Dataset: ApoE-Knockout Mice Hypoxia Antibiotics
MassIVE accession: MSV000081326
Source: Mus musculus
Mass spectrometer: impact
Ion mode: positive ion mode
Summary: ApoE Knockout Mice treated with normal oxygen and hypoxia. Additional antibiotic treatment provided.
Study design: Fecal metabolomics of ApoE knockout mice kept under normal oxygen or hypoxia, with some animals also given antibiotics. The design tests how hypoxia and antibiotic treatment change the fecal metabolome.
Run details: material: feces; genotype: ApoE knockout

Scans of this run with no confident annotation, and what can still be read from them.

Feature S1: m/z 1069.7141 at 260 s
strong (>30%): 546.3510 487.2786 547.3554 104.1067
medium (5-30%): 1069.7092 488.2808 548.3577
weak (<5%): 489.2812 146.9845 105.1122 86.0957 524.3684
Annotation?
Ion formula C52H108N2NaO14P2+; adduct and structure open. Some main peaks are unassigned, so the spectrum may be mixed.

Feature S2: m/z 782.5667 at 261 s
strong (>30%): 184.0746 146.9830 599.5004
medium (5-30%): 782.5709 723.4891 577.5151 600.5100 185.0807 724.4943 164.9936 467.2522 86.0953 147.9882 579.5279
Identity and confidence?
Ion formula C42H82NNaO8P+; adduct and structure open.

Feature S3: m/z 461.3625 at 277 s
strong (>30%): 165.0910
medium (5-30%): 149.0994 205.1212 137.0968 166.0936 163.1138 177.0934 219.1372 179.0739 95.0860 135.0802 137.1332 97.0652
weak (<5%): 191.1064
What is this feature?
Ion C29H49O4+, likely [M+H]+ of C29H48O4; structure open. Class: Prenol lipids. Confidence 0.80.
Assigned peaks: m/z 219.1372 C14H19O2+ | m/z 191.1064 C12H15O2+ | m/z 165.0910 C10H13O2+ | m/z 137.1332 C10H17+ | m/z 137.0968 C9H13O+ | m/z 135.0802 C9H11O+ | m/z 97.0652 C6H9O+ | m/z 95.0860 C7H11+
Possible structures for C29H48O4 [M+H]+ (probability): 13'-carboxy-alpha-tocopherol, Cc1c(C)c2c(c(C)c1O)CCC(C)(CCCC(C)CCCC(C)CCCC(C)C(=O)O)O2 0.47 | Cc1c(O)cc2c(c1C)OC(C)(CCCC(C)C(CCC(C)CCCC(C)C)C(=O)O)CC2 0.05 | other 0.48

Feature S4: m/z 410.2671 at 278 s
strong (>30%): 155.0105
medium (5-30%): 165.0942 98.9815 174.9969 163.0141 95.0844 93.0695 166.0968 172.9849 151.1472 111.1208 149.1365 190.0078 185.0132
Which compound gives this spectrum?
Best ion formula, uncertain: C19H41NO6P+. Confidence 0.81.
Assigned peaks: m/z 155.0105 C3H8O5P+ | m/z 93.0695 C7H9+
Possible structures for C19H37O6P [M+NH4]+ (probability): CPA(16:0/0:0), CCCCCCCCCCCCCCCC(=O)OCC1COP(=O)(O)O1 0.30 | other 0.70

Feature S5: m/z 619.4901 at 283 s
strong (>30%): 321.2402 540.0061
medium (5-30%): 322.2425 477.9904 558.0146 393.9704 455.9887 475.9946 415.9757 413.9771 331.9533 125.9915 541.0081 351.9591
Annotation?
Ion formula C36H68NaO6+; adduct and structure open. Some main peaks are unassigned, so the spectrum may be mixed.

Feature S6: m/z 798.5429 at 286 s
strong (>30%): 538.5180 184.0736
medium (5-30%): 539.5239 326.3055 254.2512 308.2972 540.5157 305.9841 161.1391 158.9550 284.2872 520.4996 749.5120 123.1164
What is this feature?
Small ions: 161.1391 C6H17N4O+, 123.1164 C9H15+.

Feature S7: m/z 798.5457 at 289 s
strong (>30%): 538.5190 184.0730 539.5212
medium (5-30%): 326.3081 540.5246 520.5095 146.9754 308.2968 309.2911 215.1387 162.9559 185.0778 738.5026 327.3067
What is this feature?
A weak lead: PI-Cer 34:0;O3, C40H80NO12P, [M+H]+. A better scan would help confirm this. Confidence 0.58.
Assigned peaks: m/z 538.5190 C34H68NO3+ | m/z 520.5095 C34H66NO2+ | m/z 327.3067 C24H39+ | m/z 308.2968 C20H38NO+ | m/z 184.0730 C5H15NO4P+

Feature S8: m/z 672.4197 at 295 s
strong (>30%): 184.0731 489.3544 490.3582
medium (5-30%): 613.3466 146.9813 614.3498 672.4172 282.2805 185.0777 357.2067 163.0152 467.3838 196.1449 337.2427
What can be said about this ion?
Best ion formula, uncertain: C33H64NNaO9P+. Class: Glycerophospholipids. Confidence 0.76.
Assigned peaks: m/z 672.4172 C33H64NNaO9P+ precursor | m/z 613.3466 C30H55NaO9P+ loss of C3H9N | m/z 489.3544 C28H50NaO5+ | m/z 357.2067 C22H29O4+ | m/z 282.2805 C18H36NO+ | m/z 146.9813 C2H5NaO4P+

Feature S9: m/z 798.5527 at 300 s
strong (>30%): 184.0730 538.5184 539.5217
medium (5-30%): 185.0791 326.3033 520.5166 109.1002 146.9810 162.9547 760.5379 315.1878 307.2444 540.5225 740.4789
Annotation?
A weak lead: PI-Cer 34:0;O3, C40H80NO12P, [M+H]+. A better scan would help confirm this. Confidence 0.55.
Assigned peaks: m/z 760.5379 C37H79NO12P+ loss of C3H2 | m/z 538.5184 C34H68NO3+ | m/z 184.0730 C5H15NO4P+

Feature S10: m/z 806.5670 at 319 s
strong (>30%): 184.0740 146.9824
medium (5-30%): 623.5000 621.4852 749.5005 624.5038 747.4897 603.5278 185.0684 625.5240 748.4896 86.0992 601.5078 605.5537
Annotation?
Ion C46H81NO8P+, likely [M+H]+ of C46H80NO8P; structure open. Class: Glycerophospholipids. Confidence 0.84.
Assigned peaks: m/z 748.4896 C42H71NO8P+ loss of C4H10 | m/z 623.5000 C34H72O7P+ | m/z 184.0740 C5H15NO4P+

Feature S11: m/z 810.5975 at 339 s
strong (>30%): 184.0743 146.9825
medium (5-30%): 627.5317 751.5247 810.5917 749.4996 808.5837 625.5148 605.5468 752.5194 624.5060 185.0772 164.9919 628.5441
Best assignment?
Ion C46H85NO8P+, likely [M+H]+ of C46H84NO8P; structure open. Class: Glycerophospholipids. A better scan would help confirm this. Confidence 0.90.
Assigned peaks: m/z 752.5194 C42H75NO8P+ loss of C4H10 | m/z 751.5247 C43H76O8P+ loss of C3H9N | m/z 627.5317 C41H71O4+ | m/z 625.5148 C34H74O7P+ | m/z 184.0743 C5H15NO4P+

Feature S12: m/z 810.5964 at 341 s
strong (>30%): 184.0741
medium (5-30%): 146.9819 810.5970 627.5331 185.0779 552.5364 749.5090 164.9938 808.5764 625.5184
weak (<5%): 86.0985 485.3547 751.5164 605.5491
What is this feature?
Ion C46H85NO8P+, likely [M+H]+ of C46H84NO8P; structure open. Class: Glycerophospholipids. A better scan would help confirm this. Confidence 0.91.
Assigned peaks: m/z 810.5970 C46H85NO8P+ precursor | m/z 627.5331 C41H71O4+ | m/z 552.5364 C35H70NO3+ | m/z 184.0741 C5H15NO4P+

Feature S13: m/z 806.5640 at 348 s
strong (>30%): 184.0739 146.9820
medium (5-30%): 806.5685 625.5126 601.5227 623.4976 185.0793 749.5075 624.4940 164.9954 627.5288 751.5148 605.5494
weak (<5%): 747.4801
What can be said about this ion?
Ion C46H81NO8P+, likely [M+H]+ of C46H80NO8P; structure open. Class: Glycerophospholipids. Confidence 0.89.
Assigned peaks: m/z 806.5685 C46H81NO8P+ precursor | m/z 605.5494 C39H73O4+ | m/z 184.0739 C5H15NO4P+ | m/z 164.9954 C4H6O5P+

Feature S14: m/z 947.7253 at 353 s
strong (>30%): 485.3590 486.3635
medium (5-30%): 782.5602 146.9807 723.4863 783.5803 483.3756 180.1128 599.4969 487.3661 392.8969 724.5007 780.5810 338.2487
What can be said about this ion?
Ion formula C58H100NaO8+; adduct and structure open. This ion alone may not settle the call.

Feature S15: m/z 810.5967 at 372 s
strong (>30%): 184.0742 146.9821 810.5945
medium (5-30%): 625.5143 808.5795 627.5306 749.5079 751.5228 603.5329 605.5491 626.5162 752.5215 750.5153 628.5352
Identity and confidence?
Probably PC 38:4, C46H84NO8P, as [M+H]+. A better scan would help confirm this. Confidence 0.71.
Assigned peaks: m/z 810.5945 C46H85NO8P+ precursor | m/z 752.5215 C42H75NO8P+ loss of C4H10 | m/z 625.5143 C34H74O7P+ | m/z 605.5491 C39H73O4+ | m/z 603.5329 C39H71O4+ | m/z 184.0742 C5H15NO4P+

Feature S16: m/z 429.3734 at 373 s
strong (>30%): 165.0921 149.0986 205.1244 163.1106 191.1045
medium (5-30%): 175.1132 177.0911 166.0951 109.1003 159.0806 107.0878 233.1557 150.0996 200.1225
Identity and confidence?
Ion formula C29H49O2+; adduct and structure open. A better scan would help confirm this.

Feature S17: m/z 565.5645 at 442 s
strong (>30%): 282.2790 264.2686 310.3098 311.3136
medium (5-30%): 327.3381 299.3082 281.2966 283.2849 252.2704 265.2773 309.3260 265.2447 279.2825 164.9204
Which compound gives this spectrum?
[M+H]+ of C36H72N2O2; a weak lead is N-[2-(hexadecanoylamino)ethyl]octadecanamide, CCCCCCCCCCCCCCCCCC(=O)NCCNC(=O)CCCCCCCCCCCCCCC or something close to it. Confidence 0.63.
Assigned peaks: m/z 327.3381 C20H43N2O+ | m/z 310.3098 C20H40NO+ | m/z 309.3260 C20H41N2+ | m/z 282.2790 C18H36NO+ | m/z 281.2966 C18H37N2+ | m/z 264.2686 C18H34N+
Possible structures for C36H72N2O2 [M+H]+ (probability): N-[2-(hexadecanoylamino)ethyl]octadecanamide, CCCCCCCCCCCCCCCCCC(=O)NCCNC(=O)CCCCCCCCCCCCCCC 0.63 | other 0.37

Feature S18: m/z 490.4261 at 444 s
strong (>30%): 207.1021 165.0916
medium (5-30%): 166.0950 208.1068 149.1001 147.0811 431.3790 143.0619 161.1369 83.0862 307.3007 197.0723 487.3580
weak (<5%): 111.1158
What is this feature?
alpha-TOCHOPHERYL ACETATE, CC(=O)Oc1c(C)c(C)c2c(c1C)CCC(C)(CCCC(C)CCCC(C)CCCC(C)C)O2 or a close isomer (C31H52O3, [M+NH4]+). Class: Prenol lipids. A better scan would help confirm this. Confidence 0.92.
Assigned peaks: m/z 307.3007 C21H39O+ | m/z 207.1021 C12H15O3+ | m/z 165.0916 C10H13O2+ | m/z 147.0811 C10H11O+ | m/z 83.0862 C6H11+
Possible structures for C31H52O3 [M+NH4]+ (probability): alpha-TOCHOPHERYL ACETATE, CC(=O)Oc1c(C)c(C)c2c(c1C)CCC(C)(CCCC(C)CCCC(C)CCCC(C)C)O2 0.25 | CC(=O)Oc1c(C)c(C)c2c(c1C)CCC(C)(CCCCC(C)CCCC(C)CCC(C)C)O2 0.10 | CCCCCCCCCCCCCCCCC1(C)CCc2c(C)c(OC(C)=O)c(C)c(C)c2O1 0.10 | CCC(CCCC(C)CCCC(C)C)CCC1(C)CCc2c(C)c(OC(C)=O)c(C)c(C)c2O1 0.06 | CCC(C)CCCC(C)CCCC(C)CCC1(C)CCc2c(C)c(OC(C)=O)c(C)c(C)c2O1 0.05 | other 0.44

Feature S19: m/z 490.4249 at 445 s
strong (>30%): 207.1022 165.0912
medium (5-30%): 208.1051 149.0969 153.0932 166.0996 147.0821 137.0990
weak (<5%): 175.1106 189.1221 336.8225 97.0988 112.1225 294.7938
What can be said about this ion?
[M+NH4]+ of C31H52O3; a weak lead is alpha-TOCHOPHERYL ACETATE, CC(=O)Oc1c(C)c(C)c2c(c1C)CCC(C)(CCCC(C)CCCC(C)CCCC(C)C)O2 or something close to it. Class: Prenol lipids. A better scan would help confirm this. Confidence 0.54.
Assigned peaks: m/z 207.1022 C12H15O3+ | m/z 165.0912 C10H13O2+ | m/z 149.0969 C10H13O+
Possible structures for C31H52O3 [M+NH4]+ (probability): alpha-TOCHOPHERYL ACETATE, CC(=O)Oc1c(C)c(C)c2c(c1C)CCC(C)(CCCC(C)CCCC(C)CCCC(C)C)O2 0.54 | CCC(C)CCCC(C)CCCC(C)CCC1(C)CCc2c(C)c(OC(C)=O)c(C)c(C)c2O1 0.04 | CC(=O)Oc1c(C)c(C)c2c(c1C)CCC(C)(CCCCC(C)CCCC(C)CCC(C)C)O2 0.04 | other 0.38

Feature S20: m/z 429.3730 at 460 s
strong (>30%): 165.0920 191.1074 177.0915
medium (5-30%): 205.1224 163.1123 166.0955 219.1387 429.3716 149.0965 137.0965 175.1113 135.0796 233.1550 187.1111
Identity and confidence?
Ion C29H49O2+, likely [M+H]+ of C29H48O2; structure open. Class: Prenol lipids. Confidence 0.72.
Assigned peaks: m/z 429.3716 C29H49O2+ precursor | m/z 233.1550 C15H21O2+ | m/z 219.1387 C14H19O2+ | m/z 205.1224 C13H17O2+ | m/z 191.1074 C12H15O2+ | m/z 187.1111 C13H15O+ | m/z 177.0915 C11H13O2+ | m/z 175.1113 C12H15O+ | m/z 165.0920 C10H13O2+ | m/z 163.1123 C11H15O+ | m/z 149.0965 C10H13O+ | m/z 137.0965 C9H13O+ | m/z 135.0796 C9H11O+
Possible structures for C29H48O2 [M+H]+ (probability): C=C(C)CCCC(C)CCCC(C)CCCC1(C)CCc2c(C)c(O)c(C)c(C)c2O1 0.30 | C=C(C)C(CCC(C)CCCC(C)C)CCC1(C)CCc2c(C)c(O)c(C)c(C)c2O1 0.03 | other 0.67
